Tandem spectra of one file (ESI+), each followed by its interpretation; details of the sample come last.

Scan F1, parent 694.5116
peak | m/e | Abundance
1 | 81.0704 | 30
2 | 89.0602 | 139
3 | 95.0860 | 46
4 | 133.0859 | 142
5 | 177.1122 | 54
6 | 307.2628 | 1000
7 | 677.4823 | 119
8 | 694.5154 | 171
Low-mass fragments fit 133.0859 C6H13O3+, 89.0602 C4H9O2+. No formula scored well. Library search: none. It comes off at 7.9 min.

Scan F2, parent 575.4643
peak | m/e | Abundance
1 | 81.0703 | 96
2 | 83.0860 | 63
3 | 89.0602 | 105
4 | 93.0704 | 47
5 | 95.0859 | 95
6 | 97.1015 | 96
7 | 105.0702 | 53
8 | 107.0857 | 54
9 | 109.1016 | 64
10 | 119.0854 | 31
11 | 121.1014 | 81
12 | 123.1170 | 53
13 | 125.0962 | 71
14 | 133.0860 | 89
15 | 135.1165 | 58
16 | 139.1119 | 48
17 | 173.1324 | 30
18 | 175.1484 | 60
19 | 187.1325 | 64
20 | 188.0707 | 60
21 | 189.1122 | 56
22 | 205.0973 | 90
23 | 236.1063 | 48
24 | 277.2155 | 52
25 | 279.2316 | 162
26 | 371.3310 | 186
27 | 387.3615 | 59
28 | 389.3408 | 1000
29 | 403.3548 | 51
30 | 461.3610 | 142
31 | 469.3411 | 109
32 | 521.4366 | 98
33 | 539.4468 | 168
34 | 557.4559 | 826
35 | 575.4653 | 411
Low-mass fragments fit 135.1165 C10H15+, 133.0860 C6H13O3+, 125.0962 C8H13O+, 123.1170 C9H15+, 121.1014 C9H13+, 109.1016 C8H13+, 107.0857 C8H11+, 105.0702 C8H9+, 97.1015 C7H13+, 95.0859 C7H11+, 89.0602 C4H9O2+, 83.0860 C6H11+, 81.0703 C6H9+. No formula scored well. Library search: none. It comes off at 8.0 min.

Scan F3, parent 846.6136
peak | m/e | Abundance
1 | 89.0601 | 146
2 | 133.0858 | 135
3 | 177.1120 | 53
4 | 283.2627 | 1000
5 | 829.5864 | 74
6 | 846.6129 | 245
Low-mass fragments fit 133.0858 C6H13O3+, 89.0601 C4H9O2+. No formula scored well. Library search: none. It comes off at 8.1 min.

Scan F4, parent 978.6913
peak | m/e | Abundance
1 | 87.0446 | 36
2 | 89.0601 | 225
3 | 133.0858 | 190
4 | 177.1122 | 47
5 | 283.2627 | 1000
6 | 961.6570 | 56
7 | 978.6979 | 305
Low-mass fragments fit 133.0858 C6H13O3+, 89.0601 C4H9O2+. Commonly read as 133.0858 (polyethylene glycol unit), 89.0601 (polyethylene glycol unit), though other structures fit. No formula scored well. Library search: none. It comes off at 8.1 min.

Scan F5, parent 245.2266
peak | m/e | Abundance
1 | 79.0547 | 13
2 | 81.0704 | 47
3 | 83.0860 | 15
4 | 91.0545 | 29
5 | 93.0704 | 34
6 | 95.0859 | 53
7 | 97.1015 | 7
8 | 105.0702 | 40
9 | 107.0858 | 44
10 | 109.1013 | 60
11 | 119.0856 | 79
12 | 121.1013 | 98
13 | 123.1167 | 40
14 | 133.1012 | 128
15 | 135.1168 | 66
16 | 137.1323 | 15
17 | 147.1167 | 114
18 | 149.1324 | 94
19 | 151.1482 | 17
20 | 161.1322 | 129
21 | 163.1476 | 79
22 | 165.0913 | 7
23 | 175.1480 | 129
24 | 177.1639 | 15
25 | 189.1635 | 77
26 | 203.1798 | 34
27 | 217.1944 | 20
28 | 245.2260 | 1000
Low-mass fragments fit 163.1476 C12H19+, 161.1322 C12H17+, 151.1482 C11H19+, 149.1324 C11H17+, 147.1167 C11H15+, 137.1323 C10H17+, 135.1168 C10H15+, 133.1012 C10H13+, 123.1167 C9H15+, 121.1013 C9H13+, 119.0856 C9H11+, 109.1013 C8H13+, 107.0858 C8H11+, 105.0702 C8H9+, 97.1015 C7H13+, 95.0859 C7H11+, 93.0704 C7H9+, 91.0545 C7H7+, 83.0860 C6H11+, 81.0704 C6H9+, 79.0547 C6H7+. Commonly read as 91.0545 (benzyl or tropylium), though other structures fit. No formula scored well. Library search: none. It comes off at 8.0 min.

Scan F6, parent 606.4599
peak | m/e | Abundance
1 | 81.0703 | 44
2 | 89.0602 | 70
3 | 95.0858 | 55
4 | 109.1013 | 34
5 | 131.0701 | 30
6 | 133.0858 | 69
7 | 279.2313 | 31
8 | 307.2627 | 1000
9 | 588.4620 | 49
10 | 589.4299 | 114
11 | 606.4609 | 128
Low-mass fragments fit 133.0858 C6H13O3+, 95.0858 C7H11+, 89.0602 C4H9O2+. No formula scored well. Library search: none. It comes off at 8.0 min.

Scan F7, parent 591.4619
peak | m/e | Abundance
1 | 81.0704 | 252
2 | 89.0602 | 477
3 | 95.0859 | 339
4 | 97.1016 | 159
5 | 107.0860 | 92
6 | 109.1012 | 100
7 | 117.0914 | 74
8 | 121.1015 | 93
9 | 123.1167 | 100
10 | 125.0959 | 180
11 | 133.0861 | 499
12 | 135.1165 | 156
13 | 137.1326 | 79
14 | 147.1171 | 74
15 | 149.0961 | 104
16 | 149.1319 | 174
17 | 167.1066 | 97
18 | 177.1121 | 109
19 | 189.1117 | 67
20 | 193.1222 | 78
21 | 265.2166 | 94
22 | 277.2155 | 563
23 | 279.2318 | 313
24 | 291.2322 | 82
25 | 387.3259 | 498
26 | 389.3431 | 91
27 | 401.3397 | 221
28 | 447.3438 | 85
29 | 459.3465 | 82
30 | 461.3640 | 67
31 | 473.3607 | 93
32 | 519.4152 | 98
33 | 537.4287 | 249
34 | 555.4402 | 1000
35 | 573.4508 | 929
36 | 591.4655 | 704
Low-mass fragments fit 149.1319 C11H17+, 149.0961 C10H13O+, 147.1171 C11H15+, 137.1326 C10H17+, 135.1165 C10H15+, 133.0861 C6H13O3+, 125.0959 C8H13O+, 123.1167 C9H15+, 121.1015 C9H13+, 117.0914 C6H13O2+, 109.1012 C8H13+, 107.0860 C8H11+, 97.1016 C7H13+, 95.0859 C7H11+, 89.0602 C4H9O2+, 81.0704 C6H9+. Commonly read as 133.0861 (polyethylene glycol unit), 89.0602 (polyethylene glycol unit), though other structures fit. No formula scored well. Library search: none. It comes off at 7.9 min.

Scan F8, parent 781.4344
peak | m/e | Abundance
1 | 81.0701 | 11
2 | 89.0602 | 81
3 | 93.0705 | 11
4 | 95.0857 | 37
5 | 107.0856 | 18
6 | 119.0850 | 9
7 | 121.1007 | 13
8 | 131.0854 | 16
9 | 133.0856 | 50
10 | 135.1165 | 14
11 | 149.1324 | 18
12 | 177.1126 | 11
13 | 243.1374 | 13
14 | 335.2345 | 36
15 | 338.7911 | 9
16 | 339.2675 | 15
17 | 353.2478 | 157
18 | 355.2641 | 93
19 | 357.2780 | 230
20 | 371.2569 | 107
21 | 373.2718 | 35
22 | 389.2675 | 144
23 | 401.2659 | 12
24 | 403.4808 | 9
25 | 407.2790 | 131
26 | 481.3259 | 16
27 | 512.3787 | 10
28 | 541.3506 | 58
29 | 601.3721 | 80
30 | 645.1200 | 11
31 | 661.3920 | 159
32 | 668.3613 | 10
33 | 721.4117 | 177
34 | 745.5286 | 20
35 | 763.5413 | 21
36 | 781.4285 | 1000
Low-mass fragments fit 149.1324 C11H17+, 135.1165 C10H15+, 133.0856 C6H13O3+, 131.0854 C10H11+, 121.1007 C9H13+, 107.0856 C8H11+, 95.0857 C7H11+, 89.0602 C4H9O2+. Commonly read as 133.0856 (polyethylene glycol unit), 89.0602 (polyethylene glycol unit), though other structures fit. No formula scored well. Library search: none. It comes off at 8.0 min.

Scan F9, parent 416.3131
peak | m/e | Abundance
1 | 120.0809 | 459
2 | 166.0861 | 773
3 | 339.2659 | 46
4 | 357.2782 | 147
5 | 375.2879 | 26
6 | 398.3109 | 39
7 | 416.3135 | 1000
Low-mass fragments fit 120.0809 C8H10N+. Commonly read as 120.0809 (phenylalanine immonium), though other structures fit. No formula scored well. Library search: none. It comes off at 8.0 min.

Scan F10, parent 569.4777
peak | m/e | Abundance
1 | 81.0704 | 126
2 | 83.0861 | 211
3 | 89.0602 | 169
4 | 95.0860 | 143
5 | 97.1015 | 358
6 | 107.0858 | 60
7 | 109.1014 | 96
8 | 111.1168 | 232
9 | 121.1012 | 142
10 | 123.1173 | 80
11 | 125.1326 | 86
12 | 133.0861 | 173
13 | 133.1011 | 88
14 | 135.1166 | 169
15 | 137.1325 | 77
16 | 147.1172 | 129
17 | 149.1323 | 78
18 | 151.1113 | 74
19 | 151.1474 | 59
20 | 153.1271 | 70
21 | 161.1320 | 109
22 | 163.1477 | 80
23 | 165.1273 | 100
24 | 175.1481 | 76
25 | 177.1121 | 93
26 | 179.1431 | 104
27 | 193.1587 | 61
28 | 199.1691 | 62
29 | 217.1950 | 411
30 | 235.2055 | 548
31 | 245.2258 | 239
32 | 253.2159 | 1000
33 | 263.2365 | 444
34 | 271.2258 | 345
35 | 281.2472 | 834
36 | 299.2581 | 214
Low-mass fragments fit 165.1273 C11H17O+, 163.1477 C12H19+, 161.1320 C12H17+, 153.1271 C10H17O+, 149.1323 C11H17+, 147.1172 C11H15+, 137.1325 C10H17+, 135.1166 C10H15+, 133.1011 C10H13+, 133.0861 C6H13O3+, 125.1326 C9H17+, 123.1173 C9H15+, 121.1012 C9H13+, 111.1168 C8H15+, 109.1014 C8H13+, 107.0858 C8H11+, 97.1015 C7H13+, 95.0860 C7H11+, 89.0602 C4H9O2+, 83.0861 C6H11+, 81.0704 C6H9+. Commonly read as 133.0861 (polyethylene glycol unit), 89.0602 (polyethylene glycol unit), though other structures fit. No formula scored well. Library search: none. It comes off at 8.2 min.

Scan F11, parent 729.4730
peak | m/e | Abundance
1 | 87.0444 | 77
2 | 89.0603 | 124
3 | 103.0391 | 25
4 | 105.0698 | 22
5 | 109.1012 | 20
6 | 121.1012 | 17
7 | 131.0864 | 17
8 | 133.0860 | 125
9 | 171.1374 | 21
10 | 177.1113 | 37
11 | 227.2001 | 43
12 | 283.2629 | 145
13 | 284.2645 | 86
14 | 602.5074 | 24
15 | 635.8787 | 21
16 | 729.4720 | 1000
Low-mass fragments fit 133.0860 C6H13O3+, 121.1012 C9H13+, 109.1012 C8H13+, 105.0698 C8H9+, 103.0391 C4H7O3+, 89.0603 C4H9O2+, 87.0444 C4H7O2+. Commonly read as 133.0860 (polyethylene glycol unit), 89.0603 (polyethylene glycol unit), though other structures fit. No formula scored well. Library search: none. It comes off at 8.1 min.

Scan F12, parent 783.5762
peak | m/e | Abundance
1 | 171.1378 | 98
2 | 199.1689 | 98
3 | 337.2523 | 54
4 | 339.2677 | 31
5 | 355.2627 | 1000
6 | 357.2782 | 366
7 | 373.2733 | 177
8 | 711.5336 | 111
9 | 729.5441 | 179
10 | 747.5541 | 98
Low-mass fragments fit 171.1378 C10H19O2+. No formula scored well. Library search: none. It comes off at 8.2 min.

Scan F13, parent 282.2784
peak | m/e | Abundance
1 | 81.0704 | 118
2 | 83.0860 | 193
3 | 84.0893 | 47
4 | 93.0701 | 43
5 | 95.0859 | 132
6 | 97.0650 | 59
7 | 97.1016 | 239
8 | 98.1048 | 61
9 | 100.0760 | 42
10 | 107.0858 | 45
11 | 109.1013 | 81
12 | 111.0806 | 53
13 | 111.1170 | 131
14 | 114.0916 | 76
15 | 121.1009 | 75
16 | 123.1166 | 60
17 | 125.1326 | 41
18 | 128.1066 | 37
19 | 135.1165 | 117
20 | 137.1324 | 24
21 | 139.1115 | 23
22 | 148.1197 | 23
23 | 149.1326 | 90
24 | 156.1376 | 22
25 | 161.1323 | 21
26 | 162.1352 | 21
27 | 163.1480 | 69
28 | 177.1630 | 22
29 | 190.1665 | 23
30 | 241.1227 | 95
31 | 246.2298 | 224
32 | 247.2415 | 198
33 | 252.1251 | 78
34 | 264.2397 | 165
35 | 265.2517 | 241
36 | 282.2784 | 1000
Low-mass fragments fit 139.1115 C9H15O+, 137.1324 C10H17+, 128.1066 C7H14NO+, 125.1326 C9H17+, 123.1166 C9H15+, 114.0916 C6H12NO+, 111.1170 C8H15+, 111.0806 C7H11O+, 109.1013 C8H13+, 100.0760 C5H10NO+, 97.1016 C7H13+, 97.0650 C6H9O+, 95.0859 C7H11+, 83.0860 C6H11+, 81.0704 C6H9+. No formula scored well. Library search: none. It comes off at 8.2 min.

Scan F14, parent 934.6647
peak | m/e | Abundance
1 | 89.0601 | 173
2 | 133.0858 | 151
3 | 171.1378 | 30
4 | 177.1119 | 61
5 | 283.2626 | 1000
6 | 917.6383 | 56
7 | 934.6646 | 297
Low-mass fragments fit 133.0858 C6H13O3+, 89.0601 C4H9O2+. Commonly read as 133.0858 (polyethylene glycol unit), 89.0601 (polyethylene glycol unit), though other structures fit. No formula scored well. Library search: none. It comes off at 8.1 min.

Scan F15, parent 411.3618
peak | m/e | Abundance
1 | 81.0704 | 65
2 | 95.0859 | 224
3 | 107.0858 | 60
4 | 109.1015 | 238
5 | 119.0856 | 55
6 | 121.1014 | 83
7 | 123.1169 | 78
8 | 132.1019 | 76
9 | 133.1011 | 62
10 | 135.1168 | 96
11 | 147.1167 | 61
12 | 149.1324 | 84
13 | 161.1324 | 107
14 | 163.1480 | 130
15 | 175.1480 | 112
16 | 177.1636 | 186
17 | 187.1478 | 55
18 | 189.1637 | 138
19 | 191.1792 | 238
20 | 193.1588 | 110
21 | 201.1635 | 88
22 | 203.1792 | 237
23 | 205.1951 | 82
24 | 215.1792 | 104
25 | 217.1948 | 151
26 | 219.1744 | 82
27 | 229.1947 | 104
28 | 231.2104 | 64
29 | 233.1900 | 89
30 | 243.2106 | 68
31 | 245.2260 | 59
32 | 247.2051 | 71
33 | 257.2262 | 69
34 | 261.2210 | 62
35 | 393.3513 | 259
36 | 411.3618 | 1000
Low-mass fragments fit 163.1480 C12H19+, 161.1324 C12H17+, 149.1324 C11H17+, 147.1167 C11H15+, 135.1168 C10H15+, 133.1011 C10H13+, 132.1019 C6H14NO2+, 123.1169 C9H15+, 121.1014 C9H13+, 119.0856 C9H11+, 109.1015 C8H13+, 107.0858 C8H11+, 95.0859 C7H11+, 81.0704 C6H9+. No formula scored well. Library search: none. It comes off at 8.2 min.

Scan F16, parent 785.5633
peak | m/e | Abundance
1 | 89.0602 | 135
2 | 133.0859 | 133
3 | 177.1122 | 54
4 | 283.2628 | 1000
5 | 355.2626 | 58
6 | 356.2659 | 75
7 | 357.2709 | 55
Low-mass fragments fit 133.0859 C6H13O3+, 89.0602 C4H9O2+. No formula scored well. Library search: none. It comes off at 8.2 min.

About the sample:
Species: Homo sapiens
MS platform: Q Exactive
Material: feces
Method: Q Exactive
Data set: AMG SeedGrant
Keywords: fecal, American gut, uk gut
